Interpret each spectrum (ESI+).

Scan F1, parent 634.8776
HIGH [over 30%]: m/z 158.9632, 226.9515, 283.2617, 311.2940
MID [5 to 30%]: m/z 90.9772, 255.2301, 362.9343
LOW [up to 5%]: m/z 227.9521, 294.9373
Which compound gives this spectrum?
Reads as inorganic or metal-containing ion. (p = 0.80). Retention 672 s.

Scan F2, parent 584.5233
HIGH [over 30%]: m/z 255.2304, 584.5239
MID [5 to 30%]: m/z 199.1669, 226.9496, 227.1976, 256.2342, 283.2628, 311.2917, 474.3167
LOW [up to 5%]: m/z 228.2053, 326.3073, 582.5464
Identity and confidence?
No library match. Tentative formulas, best first: C35H70NO5+ (36% of fragment height). Retention 642 s.

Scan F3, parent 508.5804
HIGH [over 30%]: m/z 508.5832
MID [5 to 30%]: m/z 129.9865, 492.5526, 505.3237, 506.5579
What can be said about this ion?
Reads as inorganic or metal-containing ion. (p = 0.80). Retention 705 s.

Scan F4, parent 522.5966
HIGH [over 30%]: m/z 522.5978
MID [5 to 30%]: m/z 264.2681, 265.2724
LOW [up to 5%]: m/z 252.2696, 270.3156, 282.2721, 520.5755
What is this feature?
Best ion formula, uncertain: C36H76N+. Retention 656 s.

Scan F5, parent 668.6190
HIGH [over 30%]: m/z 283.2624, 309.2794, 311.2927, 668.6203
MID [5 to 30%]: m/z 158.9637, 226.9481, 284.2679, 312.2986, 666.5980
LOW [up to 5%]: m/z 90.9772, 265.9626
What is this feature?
Best ion formula, uncertain: C41H82NO5+. Retention 703 s.

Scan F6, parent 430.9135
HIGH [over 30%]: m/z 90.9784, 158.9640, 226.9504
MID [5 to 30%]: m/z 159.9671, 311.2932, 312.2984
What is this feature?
Likely salt cluster ion: C6H6O12Na7+. (p = 0.84). Retention 702 s.

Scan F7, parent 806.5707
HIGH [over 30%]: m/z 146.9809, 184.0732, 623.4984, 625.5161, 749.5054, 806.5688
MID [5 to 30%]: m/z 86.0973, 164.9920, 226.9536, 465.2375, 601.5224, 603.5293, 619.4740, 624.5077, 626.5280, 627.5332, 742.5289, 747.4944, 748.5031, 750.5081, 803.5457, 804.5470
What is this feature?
Best ion formula, uncertain: C46H81NO8P+. (p = 0.63). Retention 622 s.

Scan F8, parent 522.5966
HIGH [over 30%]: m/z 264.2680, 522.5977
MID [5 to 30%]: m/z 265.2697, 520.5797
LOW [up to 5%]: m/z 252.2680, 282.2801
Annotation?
Best ion formula, uncertain: C36H76N+. Retention 654 s.

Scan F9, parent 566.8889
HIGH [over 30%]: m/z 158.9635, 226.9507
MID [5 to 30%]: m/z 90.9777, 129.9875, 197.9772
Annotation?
Reads as inorganic or metal-containing ion. (p = 0.80). Retention 678 s.

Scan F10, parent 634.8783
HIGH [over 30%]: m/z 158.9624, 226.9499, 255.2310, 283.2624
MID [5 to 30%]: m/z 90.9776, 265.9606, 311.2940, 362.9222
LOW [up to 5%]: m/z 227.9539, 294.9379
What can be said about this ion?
Reads as inorganic or metal-containing ion. (p = 0.80). Retention 702 s.

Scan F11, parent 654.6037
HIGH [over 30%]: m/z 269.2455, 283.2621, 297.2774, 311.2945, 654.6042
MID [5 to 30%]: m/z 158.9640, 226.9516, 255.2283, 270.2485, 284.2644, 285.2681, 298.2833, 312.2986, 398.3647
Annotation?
Best ion formula, uncertain: C40H80NO5+. Class: Fatty Acyls. A better scan would help confirm this. (p = 0.71). Retention 721 s.

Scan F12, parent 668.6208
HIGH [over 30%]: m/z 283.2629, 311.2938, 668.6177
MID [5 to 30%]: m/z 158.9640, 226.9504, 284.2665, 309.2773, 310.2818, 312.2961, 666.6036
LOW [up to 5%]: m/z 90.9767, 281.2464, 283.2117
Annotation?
Best ion formula, uncertain: C41H82NO5+. Retention 688 s.

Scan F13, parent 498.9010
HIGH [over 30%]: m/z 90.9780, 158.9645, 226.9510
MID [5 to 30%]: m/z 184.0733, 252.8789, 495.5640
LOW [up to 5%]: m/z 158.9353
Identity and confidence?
Likely salt cluster ion: C7H3O10F6Na6+. (p = 0.96). Retention 733 s.

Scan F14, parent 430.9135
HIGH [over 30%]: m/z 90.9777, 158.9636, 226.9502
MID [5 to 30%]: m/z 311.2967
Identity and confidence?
Likely salt cluster ion: C6H6O12Na7+. (p = 0.84). Retention 733 s.

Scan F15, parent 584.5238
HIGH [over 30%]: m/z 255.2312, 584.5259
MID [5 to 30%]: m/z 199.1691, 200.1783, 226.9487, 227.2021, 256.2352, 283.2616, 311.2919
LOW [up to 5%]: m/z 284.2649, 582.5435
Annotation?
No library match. Tentative formulas, best first: C35H70NO5+ (42% of fragment height). Retention 676 s.

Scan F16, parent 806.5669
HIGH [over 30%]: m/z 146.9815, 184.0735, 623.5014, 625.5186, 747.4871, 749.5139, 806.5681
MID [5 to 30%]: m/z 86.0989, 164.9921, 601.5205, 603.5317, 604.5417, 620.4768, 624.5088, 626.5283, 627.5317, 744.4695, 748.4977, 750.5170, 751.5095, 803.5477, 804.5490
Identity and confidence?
Best ion formula, uncertain: C46H81NO8P+. Retention 618 s.

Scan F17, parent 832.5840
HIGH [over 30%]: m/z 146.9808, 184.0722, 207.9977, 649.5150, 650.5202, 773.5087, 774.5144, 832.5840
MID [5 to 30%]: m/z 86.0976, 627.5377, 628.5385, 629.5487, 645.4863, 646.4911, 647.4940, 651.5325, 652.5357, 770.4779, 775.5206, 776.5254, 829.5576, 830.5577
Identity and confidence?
Best ion formula, uncertain: C46H84NNaO8P+. (p = 0.61). Retention 728 s.

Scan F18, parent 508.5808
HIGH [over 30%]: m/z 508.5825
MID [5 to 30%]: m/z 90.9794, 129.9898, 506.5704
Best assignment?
Reads as inorganic or metal-containing ion. (p = 0.80). Retention 708 s.

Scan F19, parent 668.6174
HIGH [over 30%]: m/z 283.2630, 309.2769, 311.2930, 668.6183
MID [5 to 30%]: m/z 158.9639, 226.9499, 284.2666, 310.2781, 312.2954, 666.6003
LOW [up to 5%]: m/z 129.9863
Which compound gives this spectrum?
Best ion formula, uncertain: C41H82NO5+. Retention 685 s.

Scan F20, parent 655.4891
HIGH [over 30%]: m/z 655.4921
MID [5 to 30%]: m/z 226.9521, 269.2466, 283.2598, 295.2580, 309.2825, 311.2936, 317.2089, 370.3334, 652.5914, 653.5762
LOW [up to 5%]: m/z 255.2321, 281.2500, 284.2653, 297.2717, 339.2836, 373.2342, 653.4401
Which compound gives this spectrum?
Best ion formula, uncertain: C39H68NaO6+. A better scan would help confirm this. Retention 623 s.

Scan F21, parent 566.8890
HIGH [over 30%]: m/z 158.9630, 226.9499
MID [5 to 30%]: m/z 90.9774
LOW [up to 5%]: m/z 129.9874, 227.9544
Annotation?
Reads as inorganic or metal-containing ion. (p = 0.80). Retention 706 s.

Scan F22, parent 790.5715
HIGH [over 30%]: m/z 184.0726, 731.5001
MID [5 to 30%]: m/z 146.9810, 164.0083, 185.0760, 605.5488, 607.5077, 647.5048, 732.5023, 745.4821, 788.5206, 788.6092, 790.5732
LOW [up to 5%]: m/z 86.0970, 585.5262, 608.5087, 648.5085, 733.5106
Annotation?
Best ion formula, uncertain: C44H82NNaO7P+. (p = 0.74). Retention 728 s.

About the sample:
Organism or sample type: Mus musculus
Acquired on: impact
Preparation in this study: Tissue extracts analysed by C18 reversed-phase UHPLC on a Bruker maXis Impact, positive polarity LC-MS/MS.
Run details: method: C18 RP-UHPLC positive maXis Impact; material: uterus
